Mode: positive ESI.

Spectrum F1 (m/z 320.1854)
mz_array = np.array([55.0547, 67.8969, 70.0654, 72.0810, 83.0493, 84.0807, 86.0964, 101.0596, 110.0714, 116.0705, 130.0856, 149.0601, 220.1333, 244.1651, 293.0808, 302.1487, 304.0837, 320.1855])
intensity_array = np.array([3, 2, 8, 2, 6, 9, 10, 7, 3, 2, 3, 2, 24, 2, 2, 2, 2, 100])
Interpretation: Best ion formula, uncertain: C18H26NO4+. This scan alone may not settle the call. Confidence 0.74. Eluted at 2.6 min.
Possible structures for C18H25NO4 [M+H]+ (probability): CC(C)(C)OC(=O)N1CCCCC1C12CC=CCC1=CC(=O)O2 (5%) | CC(C)(C)OC(=O)N1CCCCC1C12CCC=CC1=CC(=O)O2 (5%) | Cc1ccc2c(c1CC1CCCN1C(=O)OC(C)(C)C)OCO2 (4%) | not listed (86%)
Fragment ions: m/z 320.1855 C18H26NO4+ precursor | m/z 220.1333 C13H18NO2+ | m/z 149.0601 C9H9O2+ | m/z 130.0856 C6H12NO2+ | m/z 116.0705 C5H10NO2+ | m/z 101.0596 C5H9O2+ | m/z 86.0964 C5H12N+ | m/z 84.0807 C5H10N+ | m/z 83.0493 C5H7O+ | m/z 72.0810 C4H10N+ | m/z 70.0654 C4H8N+ | m/z 55.0547 C4H7+

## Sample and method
Sample origin: Mus musculus
Mass spectrometer: Q Exactive
Preparation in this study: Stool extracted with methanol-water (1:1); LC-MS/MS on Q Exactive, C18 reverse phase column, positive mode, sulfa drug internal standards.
Sample: sleep: sleep deprivation; latitude and longitude as deposited: 42.06 N, 87.67 W; extract: methanol-water (1:1); method: C18 reverse phase, positive mode, Q Exactive; strain: C57BL/6N; time: surgery; material: stool; treatment: MV
Title: ONR Primary - Stool
Tags: sleep, GNPS, ONR, Stool, Metabolomics
